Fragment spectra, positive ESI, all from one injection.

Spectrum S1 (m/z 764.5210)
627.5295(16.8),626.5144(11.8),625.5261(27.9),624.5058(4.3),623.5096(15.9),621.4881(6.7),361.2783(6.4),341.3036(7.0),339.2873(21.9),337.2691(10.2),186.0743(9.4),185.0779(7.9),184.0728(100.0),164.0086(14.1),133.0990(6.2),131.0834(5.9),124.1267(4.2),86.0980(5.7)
Ion formula probably C43H75NO8P+. Likely class: Glycerophospholipids. Estimated probability 0.79. Retention 601 s.
Fragment ions: m/z 339.2873 C21H39O3+; m/z 341.3036 C21H41O3+

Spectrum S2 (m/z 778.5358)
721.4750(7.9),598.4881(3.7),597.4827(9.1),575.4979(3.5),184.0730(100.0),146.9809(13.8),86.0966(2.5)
Likely formula C44H76NO8P ([M+H]+, ion C44H77NO8P+). Likely class: Glycerophospholipids. Estimated probability 0.90. Retention 510 s.
Fragment ions: m/z 721.4750 C41H70O8P+ loss of C3H7N

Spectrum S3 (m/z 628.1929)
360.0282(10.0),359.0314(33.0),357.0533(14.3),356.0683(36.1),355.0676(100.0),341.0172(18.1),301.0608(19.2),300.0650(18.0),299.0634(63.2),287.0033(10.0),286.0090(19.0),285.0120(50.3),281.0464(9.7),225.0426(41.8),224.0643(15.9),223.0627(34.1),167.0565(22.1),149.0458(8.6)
Likely siloxane background ion. Estimated probability 0.95. Retention 553 s.

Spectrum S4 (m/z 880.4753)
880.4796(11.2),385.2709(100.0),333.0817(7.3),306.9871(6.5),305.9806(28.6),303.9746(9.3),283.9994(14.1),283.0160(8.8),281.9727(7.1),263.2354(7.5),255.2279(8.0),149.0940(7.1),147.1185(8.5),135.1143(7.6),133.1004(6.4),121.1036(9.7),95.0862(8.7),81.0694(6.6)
Fragments with one fitting formula: 95.0862 C7H11+, 81.0694 C6H9+. Retention 603 s.

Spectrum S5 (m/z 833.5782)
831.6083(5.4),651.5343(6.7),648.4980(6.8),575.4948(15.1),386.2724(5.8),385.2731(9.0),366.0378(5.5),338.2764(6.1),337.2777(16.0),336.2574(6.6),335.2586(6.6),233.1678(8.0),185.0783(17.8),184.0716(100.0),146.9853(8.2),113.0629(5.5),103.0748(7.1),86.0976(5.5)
Ion formula probably C47H82N2O8P+. Retention 576 s.
Fragment ions: m/z 103.0748 C5H11O2+

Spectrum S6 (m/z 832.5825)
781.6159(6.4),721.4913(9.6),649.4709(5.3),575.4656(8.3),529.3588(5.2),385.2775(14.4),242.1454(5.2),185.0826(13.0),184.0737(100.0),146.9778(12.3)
Likely formula C48H82NO8P ([M+H]+, ion C48H83NO8P+). Likely class: Glycerophospholipids. Estimated probability 0.84. Retention 511 s.
Fragment ions: m/z 185.0826 C12H11NO+•; m/z 385.2775 C28H35N+•; m/z 575.4656 C36H63O5+; m/z 721.4913 C45H70O5P+

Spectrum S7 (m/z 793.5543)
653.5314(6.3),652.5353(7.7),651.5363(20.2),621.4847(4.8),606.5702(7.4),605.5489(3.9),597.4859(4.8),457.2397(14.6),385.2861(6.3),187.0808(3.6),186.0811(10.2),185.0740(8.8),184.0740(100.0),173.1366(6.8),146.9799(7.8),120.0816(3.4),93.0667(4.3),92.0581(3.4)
Ion formula probably C45H79NO8P+. Likely class: Glycerophospholipids. The selected precursor is its M+1 isotope peak. Estimated probability 0.83. Retention 507 s.

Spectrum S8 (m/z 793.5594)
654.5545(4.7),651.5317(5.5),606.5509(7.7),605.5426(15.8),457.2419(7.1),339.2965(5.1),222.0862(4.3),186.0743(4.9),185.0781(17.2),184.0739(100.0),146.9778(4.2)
Ion formula probably C45H79NO8P+. Retention 578 s.

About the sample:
MS platform: maXis
Run type: blank
Method: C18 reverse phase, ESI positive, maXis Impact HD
Study: Antibiotic Mice All Tissue
